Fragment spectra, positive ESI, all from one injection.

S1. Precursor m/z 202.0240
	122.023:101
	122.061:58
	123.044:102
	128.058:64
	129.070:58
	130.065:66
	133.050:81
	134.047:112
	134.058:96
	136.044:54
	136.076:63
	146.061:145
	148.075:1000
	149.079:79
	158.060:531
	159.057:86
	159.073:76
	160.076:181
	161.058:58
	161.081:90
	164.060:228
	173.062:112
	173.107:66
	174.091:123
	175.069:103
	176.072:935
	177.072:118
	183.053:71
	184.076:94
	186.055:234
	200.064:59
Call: Small ions: 123.044 C7H7O2+. tR 209 s.

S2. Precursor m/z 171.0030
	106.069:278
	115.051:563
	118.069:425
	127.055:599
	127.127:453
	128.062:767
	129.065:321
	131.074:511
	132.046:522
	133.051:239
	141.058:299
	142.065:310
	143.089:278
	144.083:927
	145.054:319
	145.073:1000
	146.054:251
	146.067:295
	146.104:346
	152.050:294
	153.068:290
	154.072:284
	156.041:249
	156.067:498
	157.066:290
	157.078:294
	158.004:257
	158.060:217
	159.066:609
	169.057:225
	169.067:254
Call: Not annotated. tR 209 s.

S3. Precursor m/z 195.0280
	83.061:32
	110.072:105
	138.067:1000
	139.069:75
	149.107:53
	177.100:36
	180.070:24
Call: Not annotated. tR 210 s.

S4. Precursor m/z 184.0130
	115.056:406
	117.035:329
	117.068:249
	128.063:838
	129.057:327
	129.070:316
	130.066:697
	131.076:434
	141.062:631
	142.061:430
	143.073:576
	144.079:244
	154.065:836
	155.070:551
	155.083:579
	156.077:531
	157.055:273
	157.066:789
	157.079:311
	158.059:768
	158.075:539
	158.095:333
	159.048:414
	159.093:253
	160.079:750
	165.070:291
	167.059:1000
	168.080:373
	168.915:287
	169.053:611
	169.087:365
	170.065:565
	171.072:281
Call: No annotation. tR 210 s.

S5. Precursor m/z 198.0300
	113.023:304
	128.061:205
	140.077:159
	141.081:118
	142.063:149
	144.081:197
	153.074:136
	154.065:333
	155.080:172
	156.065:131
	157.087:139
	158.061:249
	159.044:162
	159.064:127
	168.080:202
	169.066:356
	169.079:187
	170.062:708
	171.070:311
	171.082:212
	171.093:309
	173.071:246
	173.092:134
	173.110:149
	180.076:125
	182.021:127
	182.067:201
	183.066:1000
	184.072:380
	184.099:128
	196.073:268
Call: Unknown. tR 211 s.

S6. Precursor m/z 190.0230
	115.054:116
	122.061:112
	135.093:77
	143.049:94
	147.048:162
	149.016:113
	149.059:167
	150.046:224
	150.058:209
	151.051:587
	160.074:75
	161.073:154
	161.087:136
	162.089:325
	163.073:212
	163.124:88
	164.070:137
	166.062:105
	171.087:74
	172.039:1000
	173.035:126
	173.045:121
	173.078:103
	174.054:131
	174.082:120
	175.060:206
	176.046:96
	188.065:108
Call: No confident match or formula. tR 211 s.

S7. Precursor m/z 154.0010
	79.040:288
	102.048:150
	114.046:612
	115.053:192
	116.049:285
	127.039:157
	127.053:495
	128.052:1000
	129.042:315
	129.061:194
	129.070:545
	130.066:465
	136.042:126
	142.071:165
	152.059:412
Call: No confident match or formula. tR 214 s.

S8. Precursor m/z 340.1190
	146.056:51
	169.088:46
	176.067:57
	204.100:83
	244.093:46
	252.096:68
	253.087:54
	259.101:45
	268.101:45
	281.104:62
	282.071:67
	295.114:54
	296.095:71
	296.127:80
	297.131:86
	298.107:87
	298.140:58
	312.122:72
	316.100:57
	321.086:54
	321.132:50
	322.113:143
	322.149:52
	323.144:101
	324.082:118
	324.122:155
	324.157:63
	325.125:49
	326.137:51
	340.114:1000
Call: Best ion formula, uncertain: C19H18NO5+. tR 215 s.

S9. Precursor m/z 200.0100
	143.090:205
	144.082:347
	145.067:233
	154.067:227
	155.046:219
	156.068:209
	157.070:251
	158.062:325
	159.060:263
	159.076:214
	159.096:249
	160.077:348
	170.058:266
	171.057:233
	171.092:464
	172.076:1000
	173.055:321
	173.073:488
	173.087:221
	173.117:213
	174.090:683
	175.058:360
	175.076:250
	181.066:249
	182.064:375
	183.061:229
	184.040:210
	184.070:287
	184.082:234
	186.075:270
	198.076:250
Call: Not annotated. tR 216 s.

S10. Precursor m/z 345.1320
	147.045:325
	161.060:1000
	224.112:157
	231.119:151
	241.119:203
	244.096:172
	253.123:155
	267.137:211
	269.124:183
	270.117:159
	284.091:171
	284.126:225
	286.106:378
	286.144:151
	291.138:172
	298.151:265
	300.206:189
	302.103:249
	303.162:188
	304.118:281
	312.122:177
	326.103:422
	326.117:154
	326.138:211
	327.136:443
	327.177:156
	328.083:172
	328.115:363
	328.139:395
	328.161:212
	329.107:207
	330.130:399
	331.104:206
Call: Best ion formula, uncertain: C17H22NaO6+. tR 218 s.

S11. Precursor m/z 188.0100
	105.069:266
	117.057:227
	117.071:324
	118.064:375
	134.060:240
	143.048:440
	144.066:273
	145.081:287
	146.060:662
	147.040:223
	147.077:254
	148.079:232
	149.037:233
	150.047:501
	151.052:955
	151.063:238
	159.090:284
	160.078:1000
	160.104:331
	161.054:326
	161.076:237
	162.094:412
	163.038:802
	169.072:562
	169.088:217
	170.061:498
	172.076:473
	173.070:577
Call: No confident match or formula. tR 219 s.

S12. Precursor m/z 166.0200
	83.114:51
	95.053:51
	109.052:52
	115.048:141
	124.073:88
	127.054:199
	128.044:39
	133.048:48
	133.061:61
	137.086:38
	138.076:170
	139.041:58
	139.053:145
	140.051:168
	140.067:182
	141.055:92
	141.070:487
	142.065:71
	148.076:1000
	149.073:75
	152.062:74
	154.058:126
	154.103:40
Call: No confident match or formula. tR 219 s.

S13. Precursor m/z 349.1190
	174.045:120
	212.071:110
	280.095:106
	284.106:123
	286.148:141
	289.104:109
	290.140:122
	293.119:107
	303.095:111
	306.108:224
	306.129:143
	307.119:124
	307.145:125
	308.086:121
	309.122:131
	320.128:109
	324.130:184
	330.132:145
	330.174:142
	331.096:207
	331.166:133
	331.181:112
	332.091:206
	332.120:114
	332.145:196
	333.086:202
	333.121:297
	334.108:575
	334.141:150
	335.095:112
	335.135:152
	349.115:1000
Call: Best ion formula, uncertain: C20H17N2O4+. tR 223 s.

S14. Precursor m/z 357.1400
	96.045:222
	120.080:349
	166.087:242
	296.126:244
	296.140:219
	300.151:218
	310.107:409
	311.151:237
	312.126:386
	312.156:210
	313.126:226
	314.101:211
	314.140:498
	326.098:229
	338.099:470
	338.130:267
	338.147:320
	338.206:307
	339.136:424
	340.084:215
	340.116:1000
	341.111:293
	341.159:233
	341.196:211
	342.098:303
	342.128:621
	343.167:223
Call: Precursor loses CH5N to 326.098. Small ions: 96.045 C5H6NO+. tR 227 s.

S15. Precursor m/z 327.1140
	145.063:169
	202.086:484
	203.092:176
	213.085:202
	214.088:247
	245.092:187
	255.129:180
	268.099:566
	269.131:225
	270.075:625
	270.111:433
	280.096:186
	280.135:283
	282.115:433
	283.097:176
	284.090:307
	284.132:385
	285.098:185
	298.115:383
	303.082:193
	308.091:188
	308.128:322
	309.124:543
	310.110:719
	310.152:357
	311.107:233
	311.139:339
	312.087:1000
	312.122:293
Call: Best ion formula, uncertain: C21H15N2O2+. tR 229 s.

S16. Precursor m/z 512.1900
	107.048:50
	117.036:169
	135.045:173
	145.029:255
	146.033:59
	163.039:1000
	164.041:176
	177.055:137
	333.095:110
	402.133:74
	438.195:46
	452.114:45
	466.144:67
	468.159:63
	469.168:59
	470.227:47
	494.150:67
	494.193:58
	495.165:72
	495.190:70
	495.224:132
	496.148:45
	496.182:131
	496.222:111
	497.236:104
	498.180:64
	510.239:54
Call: Best ion formula, uncertain: C25H31NNaO9+. Estimated probability 0.78. tR 232 s.
Peaks: 495.165: C25H28NaO9+ (NH3 lost); 333.095: C15H18NaO7+ (C10H13NO2 lost); 177.055: C10H9O3+; 163.039: C9H7O3+; 145.029: C9H5O2+; 107.048: C5H8NaO+

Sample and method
Sample origin: Lecanicillium psalliotae
Acquired on: Xevo TQ MS
Strain: H35
Medium: coffee
Title: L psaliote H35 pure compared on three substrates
